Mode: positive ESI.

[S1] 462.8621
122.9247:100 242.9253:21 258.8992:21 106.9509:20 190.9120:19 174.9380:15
Reads as inorganic or metal-containing ion. RT = 1.8 min

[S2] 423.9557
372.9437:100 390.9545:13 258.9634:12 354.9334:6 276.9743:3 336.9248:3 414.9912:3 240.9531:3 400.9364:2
Reads as inorganic or metal-containing ion. RT = 1.7 min

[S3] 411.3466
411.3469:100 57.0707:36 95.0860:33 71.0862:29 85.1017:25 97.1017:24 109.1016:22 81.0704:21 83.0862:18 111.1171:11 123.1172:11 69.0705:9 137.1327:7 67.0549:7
Likely formula C25H48O5 ([M+H-H2O]+, ion C25H47O4+). Class: Glycerolipids. RT = 1.0 min

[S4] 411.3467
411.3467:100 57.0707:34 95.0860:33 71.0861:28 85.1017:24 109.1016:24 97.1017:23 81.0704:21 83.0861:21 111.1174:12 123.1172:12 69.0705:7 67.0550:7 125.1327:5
Ion formula probably C25H47O4+. RT = 0.7 min

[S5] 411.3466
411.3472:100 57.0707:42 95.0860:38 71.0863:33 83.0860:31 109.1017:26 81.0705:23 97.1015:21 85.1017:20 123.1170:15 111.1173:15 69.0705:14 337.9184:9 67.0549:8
Ion formula probably C25H47O4+. RT = 0.8 min

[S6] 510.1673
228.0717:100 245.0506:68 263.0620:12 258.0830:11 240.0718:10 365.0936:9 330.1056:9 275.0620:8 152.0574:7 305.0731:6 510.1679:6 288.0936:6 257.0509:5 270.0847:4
Unknown. RT = 1.9 min

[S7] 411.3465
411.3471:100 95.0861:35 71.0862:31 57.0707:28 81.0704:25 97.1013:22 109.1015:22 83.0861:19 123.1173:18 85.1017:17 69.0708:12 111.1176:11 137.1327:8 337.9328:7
Likely formula C25H48O5 ([M+H-H2O]+, ion C25H47O4+). Class: Glycerolipids. RT = 0.9 min

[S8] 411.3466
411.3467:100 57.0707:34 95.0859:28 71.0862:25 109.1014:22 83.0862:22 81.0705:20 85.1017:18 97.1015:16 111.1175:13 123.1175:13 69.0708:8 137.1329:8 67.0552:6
Ion formula probably C25H47O4+. RT = 0.9 min

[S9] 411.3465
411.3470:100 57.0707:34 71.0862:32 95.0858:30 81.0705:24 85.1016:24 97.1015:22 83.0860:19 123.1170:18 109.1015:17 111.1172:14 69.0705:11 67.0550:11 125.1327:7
Ion formula probably C25H47O4+. RT = 0.9 min

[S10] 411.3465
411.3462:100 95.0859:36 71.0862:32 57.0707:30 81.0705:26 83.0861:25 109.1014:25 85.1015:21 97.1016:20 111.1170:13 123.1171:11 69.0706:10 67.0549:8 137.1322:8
Likely formula C25H48O5 ([M+H-H2O]+, ion C25H47O4+). Class: Glycerolipids. RT = 0.9 min

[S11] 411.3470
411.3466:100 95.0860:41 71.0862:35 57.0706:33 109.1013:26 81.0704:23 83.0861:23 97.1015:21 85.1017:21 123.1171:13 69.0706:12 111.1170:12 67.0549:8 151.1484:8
Ion formula probably C25H47O4+. RT = 1.0 min

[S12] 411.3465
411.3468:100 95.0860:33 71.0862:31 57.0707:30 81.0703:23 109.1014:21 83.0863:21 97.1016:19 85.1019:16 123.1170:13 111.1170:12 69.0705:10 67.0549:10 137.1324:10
Ion formula probably C25H47O4+. RT = 1.0 min

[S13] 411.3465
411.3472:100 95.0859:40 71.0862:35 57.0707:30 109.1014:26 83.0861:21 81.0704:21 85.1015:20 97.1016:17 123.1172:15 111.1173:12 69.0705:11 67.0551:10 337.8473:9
Ion formula probably C25H47O4+. RT = 1.0 min

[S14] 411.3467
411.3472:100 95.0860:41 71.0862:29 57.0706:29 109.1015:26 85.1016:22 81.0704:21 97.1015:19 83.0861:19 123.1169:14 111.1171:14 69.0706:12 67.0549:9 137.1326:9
Ion formula probably C25H47O4+. RT = 0.8 min

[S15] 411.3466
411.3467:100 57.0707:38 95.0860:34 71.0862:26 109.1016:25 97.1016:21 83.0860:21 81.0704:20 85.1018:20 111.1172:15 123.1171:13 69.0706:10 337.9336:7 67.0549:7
Ion formula probably C25H47O4+. RT = 1.0 min

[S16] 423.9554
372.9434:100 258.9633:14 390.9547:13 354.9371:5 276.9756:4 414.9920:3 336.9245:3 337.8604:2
Reads as inorganic or metal-containing ion. RT = 1.7 min

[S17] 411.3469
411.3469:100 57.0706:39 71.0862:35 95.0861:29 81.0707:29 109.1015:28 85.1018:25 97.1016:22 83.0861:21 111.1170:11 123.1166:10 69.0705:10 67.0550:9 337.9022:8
Ion formula probably C25H47O4+. RT = 0.7 min

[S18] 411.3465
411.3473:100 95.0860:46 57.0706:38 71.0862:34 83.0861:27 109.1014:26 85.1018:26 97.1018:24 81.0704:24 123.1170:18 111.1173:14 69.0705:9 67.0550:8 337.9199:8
Ion formula probably C25H47O4+. RT = 0.8 min

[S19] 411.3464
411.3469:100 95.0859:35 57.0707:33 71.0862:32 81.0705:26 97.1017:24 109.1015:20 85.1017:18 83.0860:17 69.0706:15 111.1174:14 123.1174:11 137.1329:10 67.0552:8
Ion formula probably C25H47O4+. RT = 0.9 min

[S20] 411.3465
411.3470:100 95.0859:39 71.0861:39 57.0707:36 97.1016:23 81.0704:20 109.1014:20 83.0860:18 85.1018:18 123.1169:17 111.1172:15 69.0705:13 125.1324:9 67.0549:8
Ion formula probably C25H47O4+. RT = 0.9 min

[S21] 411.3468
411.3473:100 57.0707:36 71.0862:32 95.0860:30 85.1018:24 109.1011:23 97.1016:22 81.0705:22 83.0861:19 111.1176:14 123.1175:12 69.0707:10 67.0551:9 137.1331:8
Likely formula C25H48O5 ([M+H-H2O]+, ion C25H47O4+). RT = 0.9 min

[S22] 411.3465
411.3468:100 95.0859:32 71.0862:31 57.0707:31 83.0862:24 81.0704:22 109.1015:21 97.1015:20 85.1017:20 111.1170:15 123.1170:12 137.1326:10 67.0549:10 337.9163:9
Ion formula probably C25H47O4+. RT = 0.8 min

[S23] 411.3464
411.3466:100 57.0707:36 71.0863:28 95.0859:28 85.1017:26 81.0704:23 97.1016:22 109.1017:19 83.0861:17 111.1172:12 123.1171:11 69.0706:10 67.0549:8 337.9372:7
Ion formula probably C25H47O4+. RT = 0.9 min

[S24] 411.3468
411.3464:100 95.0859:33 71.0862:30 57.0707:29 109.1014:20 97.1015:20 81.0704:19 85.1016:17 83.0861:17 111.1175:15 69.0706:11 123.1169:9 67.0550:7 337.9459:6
Ion formula probably C25H47O4+. RT = 0.8 min

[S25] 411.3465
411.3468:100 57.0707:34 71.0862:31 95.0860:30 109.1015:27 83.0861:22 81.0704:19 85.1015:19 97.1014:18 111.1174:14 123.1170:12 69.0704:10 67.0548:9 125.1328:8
Ion formula probably C25H47O4+. RT = 0.9 min

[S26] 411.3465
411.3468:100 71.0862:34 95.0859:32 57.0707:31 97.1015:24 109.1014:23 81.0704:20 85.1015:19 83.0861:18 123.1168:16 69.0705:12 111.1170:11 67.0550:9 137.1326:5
Ion formula probably C25H47O4+. RT = 1.0 min

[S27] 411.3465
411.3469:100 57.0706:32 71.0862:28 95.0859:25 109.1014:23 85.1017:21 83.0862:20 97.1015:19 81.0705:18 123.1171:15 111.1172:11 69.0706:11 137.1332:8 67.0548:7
Ion formula probably C25H47O4+. RT = 0.8 min

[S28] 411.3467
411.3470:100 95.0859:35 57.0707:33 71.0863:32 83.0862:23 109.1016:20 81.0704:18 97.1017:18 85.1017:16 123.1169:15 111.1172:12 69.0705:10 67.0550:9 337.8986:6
Ion formula probably C25H47O4+. RT = 0.8 min

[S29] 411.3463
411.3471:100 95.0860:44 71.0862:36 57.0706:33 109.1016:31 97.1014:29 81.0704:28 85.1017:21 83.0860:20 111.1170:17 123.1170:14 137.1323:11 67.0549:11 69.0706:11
Ion formula probably C25H47O4+. RT = 0.8 min

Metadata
Organism: Albizia julibrissin
Acquired on: Orbitrap Fusion
Study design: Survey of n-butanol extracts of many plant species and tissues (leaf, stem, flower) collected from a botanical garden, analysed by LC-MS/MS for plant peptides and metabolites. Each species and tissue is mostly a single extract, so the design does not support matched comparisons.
Material: leaf
Setting: botanical garden, adult live plants
Study: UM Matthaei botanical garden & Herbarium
Keywords: Plant peptides
